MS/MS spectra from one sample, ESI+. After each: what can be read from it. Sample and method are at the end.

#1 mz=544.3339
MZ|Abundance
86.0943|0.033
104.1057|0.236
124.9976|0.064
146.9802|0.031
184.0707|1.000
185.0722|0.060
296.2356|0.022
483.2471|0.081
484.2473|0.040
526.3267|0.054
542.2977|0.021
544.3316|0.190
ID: Ion formula probably C28H49NO7P+. What was isolated is the M+2 isotope of that ion. RT = 379 s

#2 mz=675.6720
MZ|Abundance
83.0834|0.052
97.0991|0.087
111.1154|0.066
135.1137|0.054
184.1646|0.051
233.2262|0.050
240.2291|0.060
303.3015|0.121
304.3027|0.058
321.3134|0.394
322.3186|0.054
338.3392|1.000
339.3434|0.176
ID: Composition C44H87N2O2+; not identified further. This scan alone may not settle the call. Confidence 0.92. RT = 554 s.
Peak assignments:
  338.3392 C22H44NO+
  321.3134 C22H41O+
  303.3015 C17H39N2O2+
  233.2262 C17H29+

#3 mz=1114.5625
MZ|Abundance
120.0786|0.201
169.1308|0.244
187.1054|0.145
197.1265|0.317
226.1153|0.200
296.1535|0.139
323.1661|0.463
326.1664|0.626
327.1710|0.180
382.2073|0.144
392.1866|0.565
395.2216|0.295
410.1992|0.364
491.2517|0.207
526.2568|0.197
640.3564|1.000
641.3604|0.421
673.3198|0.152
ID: No confident match or formula. RT = 317 s

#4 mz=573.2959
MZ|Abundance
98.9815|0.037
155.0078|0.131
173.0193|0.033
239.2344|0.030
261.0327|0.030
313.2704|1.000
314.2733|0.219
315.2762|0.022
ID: Ion formula probably C30H47NaO7P+. This ion alone may not settle the call. Some main peaks are unassigned, so the spectrum may be mixed. RT = 375 s

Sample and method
Species: Mus musculus
Mass spectrometer: impact
Method: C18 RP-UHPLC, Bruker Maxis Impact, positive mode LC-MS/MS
